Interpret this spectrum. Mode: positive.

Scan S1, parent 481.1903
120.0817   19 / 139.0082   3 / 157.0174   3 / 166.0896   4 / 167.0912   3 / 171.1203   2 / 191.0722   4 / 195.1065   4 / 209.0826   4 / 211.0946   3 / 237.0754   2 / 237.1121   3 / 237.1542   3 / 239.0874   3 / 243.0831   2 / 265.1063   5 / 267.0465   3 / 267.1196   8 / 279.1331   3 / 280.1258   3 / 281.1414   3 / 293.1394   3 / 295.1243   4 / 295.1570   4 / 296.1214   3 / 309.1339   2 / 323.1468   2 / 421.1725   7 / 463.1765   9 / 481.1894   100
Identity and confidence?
Precursor loses C2H4O2 to 421.1725. Low-mass fragments fit 120.0817 C8H10N+. Often a marker: 120.0817 (phenylalanine immonium); isomers are possible. It comes off at 31 s.

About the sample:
Species named by the depositors: Homo sapiens
MS platform: maXis
Preparation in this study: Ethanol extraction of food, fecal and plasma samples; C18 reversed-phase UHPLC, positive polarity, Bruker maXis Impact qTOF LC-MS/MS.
Extract: ethanol
Method: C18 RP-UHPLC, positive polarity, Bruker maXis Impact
Dataset: CIAO C18-LC-MS/MS Positive Polarity
Tags: fecal, plasma, food
Accession: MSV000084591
